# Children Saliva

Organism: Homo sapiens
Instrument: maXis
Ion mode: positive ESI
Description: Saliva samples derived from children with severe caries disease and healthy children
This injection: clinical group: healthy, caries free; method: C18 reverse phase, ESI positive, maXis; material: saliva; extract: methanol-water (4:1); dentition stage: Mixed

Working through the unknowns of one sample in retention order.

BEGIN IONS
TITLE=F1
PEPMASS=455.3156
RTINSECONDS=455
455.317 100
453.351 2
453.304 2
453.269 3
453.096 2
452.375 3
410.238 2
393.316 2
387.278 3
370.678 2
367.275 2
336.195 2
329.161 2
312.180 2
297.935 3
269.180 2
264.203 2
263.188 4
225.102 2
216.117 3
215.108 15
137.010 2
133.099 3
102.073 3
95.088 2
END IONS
Ion formula probably C29H43O4+. This scan alone may not settle the call.

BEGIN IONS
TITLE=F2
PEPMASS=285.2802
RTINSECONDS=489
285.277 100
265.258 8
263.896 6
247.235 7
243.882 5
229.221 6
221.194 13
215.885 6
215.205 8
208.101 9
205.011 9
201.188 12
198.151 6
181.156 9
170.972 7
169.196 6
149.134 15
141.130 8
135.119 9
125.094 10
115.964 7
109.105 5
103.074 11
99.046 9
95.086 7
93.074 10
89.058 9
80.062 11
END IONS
Ion formula probably C18H37O2+.

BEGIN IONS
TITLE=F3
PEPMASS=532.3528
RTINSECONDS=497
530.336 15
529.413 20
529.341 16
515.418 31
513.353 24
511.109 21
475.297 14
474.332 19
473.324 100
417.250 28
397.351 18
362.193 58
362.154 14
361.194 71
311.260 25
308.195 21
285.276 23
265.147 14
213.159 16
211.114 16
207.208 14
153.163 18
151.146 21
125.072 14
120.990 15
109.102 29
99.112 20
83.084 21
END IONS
Fragments with one fitting formula: 153.163 C11H21+, 109.102 C8H13+. Formula: undetermined. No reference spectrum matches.

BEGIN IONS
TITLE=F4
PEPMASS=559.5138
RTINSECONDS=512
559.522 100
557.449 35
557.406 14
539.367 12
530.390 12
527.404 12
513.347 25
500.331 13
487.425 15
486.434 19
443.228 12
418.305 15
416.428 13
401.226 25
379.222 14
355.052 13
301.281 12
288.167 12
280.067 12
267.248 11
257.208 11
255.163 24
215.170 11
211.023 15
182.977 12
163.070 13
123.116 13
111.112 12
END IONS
Formula: undetermined. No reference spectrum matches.

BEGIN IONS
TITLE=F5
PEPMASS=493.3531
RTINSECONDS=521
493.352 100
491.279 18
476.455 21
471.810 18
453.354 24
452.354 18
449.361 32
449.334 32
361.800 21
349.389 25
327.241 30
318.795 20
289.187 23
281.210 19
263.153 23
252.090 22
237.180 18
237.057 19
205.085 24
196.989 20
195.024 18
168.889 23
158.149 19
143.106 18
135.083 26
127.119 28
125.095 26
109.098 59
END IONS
Ion formula probably C27H50NaO6+. This scan alone may not settle the call. Much of the strong signal is not assigned to this ion.

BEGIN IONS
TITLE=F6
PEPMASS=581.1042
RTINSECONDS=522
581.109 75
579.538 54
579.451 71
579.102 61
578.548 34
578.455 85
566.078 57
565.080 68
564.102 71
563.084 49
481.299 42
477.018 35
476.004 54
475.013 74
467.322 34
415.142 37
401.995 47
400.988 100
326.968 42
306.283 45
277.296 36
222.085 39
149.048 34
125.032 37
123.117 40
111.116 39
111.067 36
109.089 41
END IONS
Fragments with one fitting formula: 123.117 C9H15+, 111.116 C8H15+. Formula: undetermined. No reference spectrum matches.

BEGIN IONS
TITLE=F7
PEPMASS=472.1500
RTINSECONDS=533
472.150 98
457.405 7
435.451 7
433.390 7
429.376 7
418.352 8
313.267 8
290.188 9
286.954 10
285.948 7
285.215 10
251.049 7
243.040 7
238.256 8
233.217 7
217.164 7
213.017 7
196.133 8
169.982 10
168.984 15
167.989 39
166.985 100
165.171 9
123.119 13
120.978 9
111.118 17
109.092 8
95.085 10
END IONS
Fragments with one fitting formula: 111.118 C8H15+, 95.085 C7H11+. Formula: undetermined. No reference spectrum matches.

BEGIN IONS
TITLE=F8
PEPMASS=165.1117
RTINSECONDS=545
148.081 8
125.084 58
124.084 100 C4H11N3Na+ loss of C2H3N
END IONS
Ion formula probably C6H14N4Na+. The call may need more than this one scan. Confidence 0.73.
